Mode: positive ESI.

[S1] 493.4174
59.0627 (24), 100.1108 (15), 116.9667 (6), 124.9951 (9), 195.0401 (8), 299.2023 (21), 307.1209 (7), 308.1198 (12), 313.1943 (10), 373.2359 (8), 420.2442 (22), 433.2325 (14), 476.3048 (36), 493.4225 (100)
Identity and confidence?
Tentative composition C26H57N2O6+. Another ion of the same compound would help confirm this. Eluted at 2.6 min.

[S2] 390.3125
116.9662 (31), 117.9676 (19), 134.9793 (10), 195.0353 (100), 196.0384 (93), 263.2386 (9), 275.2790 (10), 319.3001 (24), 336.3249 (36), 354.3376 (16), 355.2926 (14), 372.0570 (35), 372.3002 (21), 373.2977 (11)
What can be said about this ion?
Losses from the precursor: HCl to 354.3376. Eluted at 2.5 min.

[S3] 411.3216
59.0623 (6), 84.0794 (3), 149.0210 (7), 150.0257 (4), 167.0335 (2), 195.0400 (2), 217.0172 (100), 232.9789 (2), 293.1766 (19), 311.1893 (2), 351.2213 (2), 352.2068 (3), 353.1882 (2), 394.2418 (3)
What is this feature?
Tentative composition C23H43N2O4+. Another ion of the same compound would help confirm this. Eluted at 1.6 min.

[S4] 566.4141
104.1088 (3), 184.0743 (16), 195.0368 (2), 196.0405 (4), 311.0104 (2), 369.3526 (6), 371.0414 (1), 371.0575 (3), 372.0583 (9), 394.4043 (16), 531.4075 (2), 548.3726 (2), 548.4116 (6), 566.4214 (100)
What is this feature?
Tentatively the lipid LPC 21:0 (C29H60NO7P, [M+H]+). Eluted at 4.0 min.
Peak assignments: 184.0743 C5H15NO4P+ | 369.3526 C27H45+ | 394.4043 C26H52NO+ | 548.4116 C29H59NO6P+ loss of H2O | 566.4214 C29H61NO7P+ precursor

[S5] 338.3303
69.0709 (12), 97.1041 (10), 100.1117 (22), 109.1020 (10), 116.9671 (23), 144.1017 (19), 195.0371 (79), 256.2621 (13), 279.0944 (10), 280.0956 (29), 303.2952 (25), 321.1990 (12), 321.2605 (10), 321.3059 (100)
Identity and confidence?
Losses from the precursor: NH3 to 321.3059, H2O + NH3 to 303.2952. Fragments with one fitting formula: 109.1020 C8H13+, 100.1117 C6H14N+, 69.0709 C5H9+. Eluted at 4.0 min.

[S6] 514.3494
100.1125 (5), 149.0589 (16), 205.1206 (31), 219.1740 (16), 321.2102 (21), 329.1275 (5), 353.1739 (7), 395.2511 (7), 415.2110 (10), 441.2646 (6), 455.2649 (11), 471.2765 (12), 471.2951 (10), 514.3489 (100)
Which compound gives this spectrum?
Fragments with one fitting formula: 100.1125 C6H14N+. Eluted at 3.0 min.

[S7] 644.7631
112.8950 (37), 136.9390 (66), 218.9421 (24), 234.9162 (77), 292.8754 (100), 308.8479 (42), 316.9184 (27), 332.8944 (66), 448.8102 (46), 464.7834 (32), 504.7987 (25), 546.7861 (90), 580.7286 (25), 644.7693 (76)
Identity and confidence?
Reads as inorganic or metal-containing ion. Eluted at 0.4 min.

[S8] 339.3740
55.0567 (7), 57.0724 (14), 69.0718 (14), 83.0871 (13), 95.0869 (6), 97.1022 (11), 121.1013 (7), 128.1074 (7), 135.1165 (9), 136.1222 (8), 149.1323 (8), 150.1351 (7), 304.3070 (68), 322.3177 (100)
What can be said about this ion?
Fragments with one fitting formula: 135.1165 C10H15+, 121.1013 C9H13+, 97.1022 C7H13+. Eluted at 4.6 min.

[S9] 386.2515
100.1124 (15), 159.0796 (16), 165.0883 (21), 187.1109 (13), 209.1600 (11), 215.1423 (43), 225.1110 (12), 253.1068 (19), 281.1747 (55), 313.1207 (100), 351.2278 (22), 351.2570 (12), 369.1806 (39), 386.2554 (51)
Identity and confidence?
Fragments with one fitting formula: 100.1124 C6H14N+. Eluted at 1.1 min.

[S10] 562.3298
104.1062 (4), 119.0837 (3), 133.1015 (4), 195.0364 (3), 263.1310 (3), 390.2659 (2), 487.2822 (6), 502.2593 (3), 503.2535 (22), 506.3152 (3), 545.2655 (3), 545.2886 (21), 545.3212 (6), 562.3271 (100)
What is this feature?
Fragments with one fitting formula: 133.1015 C10H13+, 104.1062 C5H14NO+. Commonly read as 104.1062 (choline), though other structures fit. Eluted at 2.6 min.

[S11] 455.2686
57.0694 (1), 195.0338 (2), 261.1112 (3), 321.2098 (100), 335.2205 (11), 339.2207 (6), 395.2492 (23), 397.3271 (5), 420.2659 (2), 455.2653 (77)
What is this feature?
Losses from the precursor: C2H4O2 to 395.2492. Candidate ion formulas, none certain: C21H45O6P2+ (score 0.13, explains 86%). Eluted at 3.0 min.

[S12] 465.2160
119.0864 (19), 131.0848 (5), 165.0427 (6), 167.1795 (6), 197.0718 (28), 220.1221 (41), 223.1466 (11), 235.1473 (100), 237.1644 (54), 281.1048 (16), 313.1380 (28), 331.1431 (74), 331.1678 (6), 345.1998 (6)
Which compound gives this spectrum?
Fragments with one fitting formula: 167.1795 C12H23+, 119.0864 C9H11+. Eluted at 1.9 min.

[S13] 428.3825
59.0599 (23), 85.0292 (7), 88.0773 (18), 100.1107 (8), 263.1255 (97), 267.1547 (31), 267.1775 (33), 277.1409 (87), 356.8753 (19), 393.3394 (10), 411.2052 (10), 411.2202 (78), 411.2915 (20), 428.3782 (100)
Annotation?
Fragments with one fitting formula: 85.0292 C4H5O2+, 59.0599 C2H7N2+. Eluted at 1.4 min.

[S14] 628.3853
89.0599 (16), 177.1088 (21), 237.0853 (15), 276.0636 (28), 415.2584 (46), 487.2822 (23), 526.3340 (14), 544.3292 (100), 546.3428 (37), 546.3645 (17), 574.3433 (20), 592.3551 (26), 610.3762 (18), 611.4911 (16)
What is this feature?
Losses from the precursor: H2O to 610.3762. Fragments with one fitting formula: 89.0599 C4H9O2+. Commonly read as 89.0599 (polyethylene glycol unit), though other structures fit. Eluted at 2.6 min.

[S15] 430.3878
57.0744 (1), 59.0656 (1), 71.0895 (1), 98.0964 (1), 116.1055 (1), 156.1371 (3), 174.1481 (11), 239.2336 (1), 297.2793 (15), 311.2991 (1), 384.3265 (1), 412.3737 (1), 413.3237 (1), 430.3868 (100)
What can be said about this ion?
Candidate ion formulas, none certain: C25H52NO4+ (score 0.94, explains 49%). If right, neutral C25H51NO4, [M+H]+. If C25H52NO4+: fragments: 297.2793 C19H37O2+, 174.1481 C9H20NO2+, 98.0964 C6H12N+. Eluted at 4.3 min.

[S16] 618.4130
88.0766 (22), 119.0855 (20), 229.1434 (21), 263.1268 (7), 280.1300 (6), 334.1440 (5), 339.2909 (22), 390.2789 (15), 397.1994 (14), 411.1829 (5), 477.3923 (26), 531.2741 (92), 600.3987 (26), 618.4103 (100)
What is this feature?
Fragments with one fitting formula: 119.0855 C9H11+, 88.0766 C4H10NO+. Eluted at 2.9 min.

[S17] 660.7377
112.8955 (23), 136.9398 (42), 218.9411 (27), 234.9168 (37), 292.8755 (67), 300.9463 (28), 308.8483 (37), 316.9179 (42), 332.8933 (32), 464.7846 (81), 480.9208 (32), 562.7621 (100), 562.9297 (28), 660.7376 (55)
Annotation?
Reads as inorganic or metal-containing ion. Eluted at 0.4 min.

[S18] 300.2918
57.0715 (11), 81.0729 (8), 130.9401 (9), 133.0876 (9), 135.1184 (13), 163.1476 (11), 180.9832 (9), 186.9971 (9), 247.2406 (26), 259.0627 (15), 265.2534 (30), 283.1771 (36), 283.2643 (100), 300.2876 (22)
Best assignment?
Not annotated. Eluted at 3.2 min.

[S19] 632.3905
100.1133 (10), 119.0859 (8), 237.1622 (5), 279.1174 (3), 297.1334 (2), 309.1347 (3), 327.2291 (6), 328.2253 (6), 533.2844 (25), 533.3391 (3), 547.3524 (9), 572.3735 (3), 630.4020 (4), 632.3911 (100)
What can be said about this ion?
Losses from the precursor: C2H4O2 to 572.3735. Fragments with one fitting formula: 119.0859 C9H11+. Eluted at 2.5 min.

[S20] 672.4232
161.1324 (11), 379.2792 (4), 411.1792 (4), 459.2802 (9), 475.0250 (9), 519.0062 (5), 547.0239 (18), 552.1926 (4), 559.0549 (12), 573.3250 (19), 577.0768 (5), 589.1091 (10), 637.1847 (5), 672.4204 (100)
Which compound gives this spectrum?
Fragments with one fitting formula: 161.1324 C12H17+. Eluted at 3.2 min.

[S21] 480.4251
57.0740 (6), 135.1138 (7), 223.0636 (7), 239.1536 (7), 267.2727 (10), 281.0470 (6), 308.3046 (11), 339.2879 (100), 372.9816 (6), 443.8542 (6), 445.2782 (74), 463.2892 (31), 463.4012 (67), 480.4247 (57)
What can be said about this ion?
Tentative composition C26H58NO6+. The call may need more than this one scan. Eluted at 3.7 min.

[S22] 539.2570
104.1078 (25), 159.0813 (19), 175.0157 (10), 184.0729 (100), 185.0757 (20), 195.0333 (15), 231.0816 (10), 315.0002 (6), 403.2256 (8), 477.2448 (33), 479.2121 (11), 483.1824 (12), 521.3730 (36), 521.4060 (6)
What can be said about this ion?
Fragments with one fitting formula: 104.1078 C5H14NO+. Commonly read as 104.1078 (choline), though other structures fit. Eluted at 3.1 min.

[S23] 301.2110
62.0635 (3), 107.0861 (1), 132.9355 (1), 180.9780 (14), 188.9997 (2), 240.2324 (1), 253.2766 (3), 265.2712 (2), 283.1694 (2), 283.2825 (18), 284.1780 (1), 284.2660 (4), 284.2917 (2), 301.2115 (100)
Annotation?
Tentative composition C15H29N2O4+. The call may need more than this one scan. Eluted at 2.3 min.

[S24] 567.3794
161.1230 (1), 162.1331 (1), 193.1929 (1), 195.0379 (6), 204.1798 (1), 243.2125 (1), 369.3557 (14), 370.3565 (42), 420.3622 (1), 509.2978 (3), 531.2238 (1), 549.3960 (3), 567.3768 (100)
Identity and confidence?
Ion C29H56N2NaO5S+, likely [M+Na]+ of C29H56N2O5S; structure open. Likely class: Fatty Acyls. Another ion of the same compound would help confirm this. Eluted at 4.2 min.
Peak assignments: 195.0379 C6H8N2NaO4+ | 369.3557 C24H49S+ | 567.3768 C29H56N2NaO5S+ precursor

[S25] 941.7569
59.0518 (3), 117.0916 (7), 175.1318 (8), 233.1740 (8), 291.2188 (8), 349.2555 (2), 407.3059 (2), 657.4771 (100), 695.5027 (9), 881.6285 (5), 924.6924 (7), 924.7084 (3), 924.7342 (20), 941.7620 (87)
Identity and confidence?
Losses from the precursor: NH3 to 924.7342. Fragments with one fitting formula: 117.0916 C6H13O2+. Eluted at 4.6 min.

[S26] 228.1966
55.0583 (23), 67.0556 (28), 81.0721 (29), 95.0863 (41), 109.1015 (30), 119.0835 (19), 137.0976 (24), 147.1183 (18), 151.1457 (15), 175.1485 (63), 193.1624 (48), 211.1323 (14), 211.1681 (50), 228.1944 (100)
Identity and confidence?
Tentative composition C13H26NO2+. A better scan would help confirm this. Eluted at 0.6 min.

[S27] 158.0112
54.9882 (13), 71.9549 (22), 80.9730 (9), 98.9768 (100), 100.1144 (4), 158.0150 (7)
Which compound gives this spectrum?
Reads as inorganic or metal-containing ion. Eluted at 3.0 min.

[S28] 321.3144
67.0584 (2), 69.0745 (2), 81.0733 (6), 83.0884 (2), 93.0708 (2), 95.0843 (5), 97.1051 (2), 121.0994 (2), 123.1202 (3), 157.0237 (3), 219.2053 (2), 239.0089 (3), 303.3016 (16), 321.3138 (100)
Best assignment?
Tentative composition C22H41O+. Another ion of the same compound would help confirm this. Eluted at 4.5 min.

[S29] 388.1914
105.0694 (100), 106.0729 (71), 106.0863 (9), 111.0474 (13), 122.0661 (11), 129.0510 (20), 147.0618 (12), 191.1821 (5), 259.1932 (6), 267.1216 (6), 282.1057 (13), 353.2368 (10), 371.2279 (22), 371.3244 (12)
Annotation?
Fragments with one fitting formula: 106.0863 C4H12NO2+, 105.0694 C8H9+. Eluted at 0.6 min.

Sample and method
Organism: Mus musculus
Strain: BTBR
Time: 36 weeks of age
Genotype: wild type
Treatment: control diet
Method: QTOF positive mode
Material: sciatic nerve
Title: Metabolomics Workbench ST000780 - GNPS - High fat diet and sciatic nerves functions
